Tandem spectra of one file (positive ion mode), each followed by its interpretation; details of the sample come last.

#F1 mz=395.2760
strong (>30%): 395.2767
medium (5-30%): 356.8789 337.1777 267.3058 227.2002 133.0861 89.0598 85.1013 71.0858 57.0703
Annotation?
C21H40NaO5+; most likely C21H40O5 as [M+Na]+. No structure assigned. This ion alone may not settle the call. Estimated probability 0.83. It comes off at 5.8 min.
Fragment ions: 57.0703 C4H9+; 71.0858 C5H11+; 85.1013 C6H13+; 227.2002 C14H27O2+ loss of C7H13NaO3; 395.2767 C21H40NaO5+ precursor

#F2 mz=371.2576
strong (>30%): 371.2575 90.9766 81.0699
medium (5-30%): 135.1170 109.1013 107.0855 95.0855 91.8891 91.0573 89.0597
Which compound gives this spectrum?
Tentative composition C24H35O3+. It comes off at 5.8 min.

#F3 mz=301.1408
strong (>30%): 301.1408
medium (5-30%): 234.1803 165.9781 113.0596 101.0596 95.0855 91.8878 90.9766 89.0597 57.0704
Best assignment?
Tentative composition C16H22NaO4+. Estimated probability 0.62. It comes off at 5.8 min.
Fragment ions: 57.0704 C4H9+; 95.0855 C7H11+; 101.0596 C5H9O2+; 113.0596 C6H9O2+ loss of C10H13NaO2; 301.1408 C16H22NaO4+ precursor

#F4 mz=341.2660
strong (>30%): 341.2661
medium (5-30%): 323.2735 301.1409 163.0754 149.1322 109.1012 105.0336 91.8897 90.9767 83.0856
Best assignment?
The ion is C18H38NaO4+. This ion alone may not settle the call. It comes off at 5.8 min.

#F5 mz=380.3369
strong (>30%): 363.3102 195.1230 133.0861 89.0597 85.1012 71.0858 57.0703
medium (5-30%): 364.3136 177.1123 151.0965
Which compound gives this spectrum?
[M+NH4]+ of C20H42O5; probably 3,6,9,12-Tetraoxatetracosan-1-ol, CCCCCCCCCCCCOCCOCCOCCOCCO or a near isomer. Class: Organooxygen compounds. Estimated probability 0.79. It comes off at 5.8 min.
Candidates for C20H42O5 [M+NH4]+, with the chance of each: 3,6,9,12-Tetraoxatetracosan-1-ol, CCCCCCCCCCCCOCCOCCOCCOCCO 79%; 2-[2-[2-[2-(5-methylundecoxy)ethoxy]ethoxy]ethoxy]ethanol, CCCCCCC(C)CCCCOCCOCCOCCOCCO 5%; none of these 16%
Fragment ions: 57.0703 C4H9+; 71.0858 C5H11+; 85.1012 C6H13+; 151.0965 C6H15O4+; 195.1230 C8H19O5+ loss of C12H27N; 363.3102 C20H43O5+ loss of NH3

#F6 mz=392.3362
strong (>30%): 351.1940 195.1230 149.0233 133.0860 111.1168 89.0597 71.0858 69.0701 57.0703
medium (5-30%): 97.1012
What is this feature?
C21H46NO5+; most likely C21H42O5 as [M+NH4]+. No structure assigned. Class: Organooxygen compounds. Estimated probability 0.91. It comes off at 5.9 min.
Fragment ions: 57.0703 C4H9+; 69.0701 C5H9+; 71.0858 C5H11+; 97.1012 C7H13+; 111.1168 C8H15+; 195.1230 C8H19O5+ loss of C13H27N

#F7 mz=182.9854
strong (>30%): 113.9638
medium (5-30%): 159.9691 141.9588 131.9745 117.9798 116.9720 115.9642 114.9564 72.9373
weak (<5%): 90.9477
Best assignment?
Likely inorganic or metal-containing ion. Estimated probability 0.80. It comes off at 5.9 min.

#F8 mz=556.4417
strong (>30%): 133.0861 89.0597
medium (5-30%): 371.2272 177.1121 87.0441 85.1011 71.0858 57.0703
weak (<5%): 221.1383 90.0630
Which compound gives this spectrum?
[M+NH4]+ of C28H58O9; probably Octaethylene glycol monododecyl ether, CCCCCCCCCCCCOCCOCCOCCOCCOCCOCCOCCOCCO or a near isomer. Estimated probability 0.72. It comes off at 5.9 min.
Candidates for C28H58O9 [M+NH4]+, with the chance of each: Octaethylene glycol monododecyl ether, CCCCCCCCCCCCOCCOCCOCCOCCOCCOCCOCCOCCO 72%; none of these 28%
Fragment ions: 57.0703 C4H9+; 71.0858 C5H11+; 85.1011 C6H13+; 87.0441 C4H7O2+; 89.0597 C4H9O2+; 133.0861 C6H13O3+; 177.1121 C8H17O4+; 221.1383 C10H21O5+; 371.2272 C16H35O9+ loss of C12H27N

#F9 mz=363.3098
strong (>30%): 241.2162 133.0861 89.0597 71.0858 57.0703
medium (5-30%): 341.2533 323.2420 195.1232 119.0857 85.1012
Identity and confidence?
[M+H]+ of C20H42O5; probably 3,6,9,12-Tetraoxatetracosan-1-ol, CCCCCCCCCCCCOCCOCCOCCOCCO or a near isomer. Class: Organooxygen compounds. Estimated probability 0.83. It comes off at 5.9 min.
Candidates for C20H42O5 [M+H]+, with the chance of each: 3,6,9,12-Tetraoxatetracosan-1-ol, CCCCCCCCCCCCOCCOCCOCCOCCO 83%; none of these 17%
Fragment ions: 57.0703 C4H9+; 71.0858 C5H11+; 85.1012 C6H13+; 119.0857 C9H11+; 195.1232 C8H19O5+ loss of C12H24

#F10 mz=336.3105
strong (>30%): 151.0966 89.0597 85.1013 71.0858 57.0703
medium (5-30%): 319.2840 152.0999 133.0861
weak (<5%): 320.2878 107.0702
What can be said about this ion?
[M+NH4]+ of C18H38O4; probably Triethylene Glycol Monododecyl Ether, CCCCCCCCCCCCOCCOCCOCCO or a near isomer. Class: Organooxygen compounds. Estimated probability 0.79. It comes off at 5.9 min.
Candidates for C18H38O4 [M+NH4]+, with the chance of each: Triethylene Glycol Monododecyl Ether, CCCCCCCCCCCCOCCOCCOCCO 79%; 2-[2-[2-(10-methylundecoxy)ethoxy]ethoxy]ethanol, CC(C)CCCCCCCCCOCCOCCOCCO 3%; none of these 18%
Fragment ions: 57.0703 C4H9+; 71.0858 C5H11+; 85.1013 C6H13+; 151.0966 C6H15O4+ loss of C12H27N; 319.2840 C18H39O4+ loss of NH3

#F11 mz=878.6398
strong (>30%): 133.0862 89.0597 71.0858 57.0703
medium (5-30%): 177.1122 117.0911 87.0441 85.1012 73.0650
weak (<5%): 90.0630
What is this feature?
Tentatively CCCCCCCCCCCCCOCCOCCOCCOCCOCCOCCOCCOCCOCCOCCOCCOCCOCCOCCOCCO or a related isomer (C43H88O16, [M+NH4]+). Class: Organooxygen compounds. Estimated probability 0.51. It comes off at 6.0 min.
Candidates for C43H88O16 [M+NH4]+, with the chance of each: CCCCCCCCCCCCCOCCOCCOCCOCCOCCOCCOCCOCCOCCOCCOCCOCCOCCOCCOCCO 28%; CC(C)CCCCCCCCCCOCCOCCOCCOCCOCCOCCOCCOCCOCCOCCOCCOCCOCCOCCOCCO 7%; none of these 65%
Fragment ions: 57.0703 C4H9+; 71.0858 C5H11+; 73.0650 C4H9O+; 85.1012 C6H13+; 87.0441 C4H7O2+; 89.0597 C4H9O2+; 117.0911 C6H13O2+; 133.0862 C6H13O3+; 177.1122 C8H17O4+

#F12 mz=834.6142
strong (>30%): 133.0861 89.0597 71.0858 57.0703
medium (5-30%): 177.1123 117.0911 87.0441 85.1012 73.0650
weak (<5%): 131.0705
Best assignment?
C41H88NO15+; most likely C41H84O15 as [M+NH4]+. No structure assigned. Class: Organooxygen compounds. Estimated probability 0.83. It comes off at 6.0 min.
Candidates for C41H84O15 [M+NH4]+, with the chance of each: CCCCCCCCCCCCCOCCOCCOCCOCCOCCOCCOCCOCCOCCOCCOCCOCCOCCOCCO 28%; CC(C)CCCCCCCCCCOCCOCCOCCOCCOCCOCCOCCOCCOCCOCCOCCOCCOCCOCCO 6%; none of these 66%
Fragment ions: 57.0703 C4H9+; 71.0858 C5H11+; 73.0650 C4H9O+; 85.1012 C6H13+; 87.0441 C4H7O2+; 89.0597 C4H9O2+; 117.0911 C6H13O2+; 131.0705 C6H11O3+; 133.0861 C6H13O3+; 177.1123 C8H17O4+

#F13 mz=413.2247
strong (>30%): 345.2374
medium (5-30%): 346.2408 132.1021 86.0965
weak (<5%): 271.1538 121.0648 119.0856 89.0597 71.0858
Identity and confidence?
Fragments with one fitting formula: 132.1021 C6H14NO2+, 86.0965 C5H12N+. Commonly read as 86.0965 (leucine or isoleucine immonium), though other structures fit. It comes off at 6.0 min.

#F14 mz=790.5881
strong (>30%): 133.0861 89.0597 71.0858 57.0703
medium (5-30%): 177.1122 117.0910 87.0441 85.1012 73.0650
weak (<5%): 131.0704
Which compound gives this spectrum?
C39H84NO14+; most likely C39H80O14 as [M+NH4]+. No structure assigned. Estimated probability 0.90. It comes off at 6.0 min.
Candidates for C39H80O14 [M+NH4]+, with the chance of each: CCCCCCCCCCCCCOCCOCCOCCOCCOCCOCCOCCOCCOCCOCCOCCOCCOCCO 26%; CC(C)CCCCCCCCCCOCCOCCOCCOCCOCCOCCOCCOCCOCCOCCOCCOCCOCCO 5%; none of these 69%
Fragment ions: 57.0703 C4H9+; 71.0858 C5H11+; 73.0650 C4H9O+; 85.1012 C6H13+; 87.0441 C4H7O2+; 89.0597 C4H9O2+; 117.0910 C6H13O2+; 131.0704 C6H11O3+; 133.0861 C6H13O3+; 177.1122 C8H17O4+

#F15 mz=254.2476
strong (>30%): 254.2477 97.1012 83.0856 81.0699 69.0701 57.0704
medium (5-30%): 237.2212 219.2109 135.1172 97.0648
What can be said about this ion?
C16H32NO+; most likely C16H31NO as [M+H]+. No structure assigned. Class: Fatty Acyls. Estimated probability 0.74. It comes off at 6.0 min.
Fragment ions: 57.0704 C4H9+ loss of C12H23NO; 69.0701 C5H9+ loss of C11H23NO; 81.0699 C6H9+ loss of C10H23NO; 83.0856 C6H11+ loss of C10H21NO; 97.0648 C6H9O+ loss of C10H23N; 97.1012 C7H13+ loss of C9H19NO; 135.1172 C10H15+ loss of C6H17NO; 219.2109 C16H27+ loss of H2O + NH3; 237.2212 C16H29O+ loss of NH3; 254.2477 C16H32NO+ precursor

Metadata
Organism: Homo sapiens
Mass spectrometer: Q Exactive
Run details: clinical group: schizophrenia; material: stool; method: positive mode, Q Exactive
Study: Schizophrenia and aging study
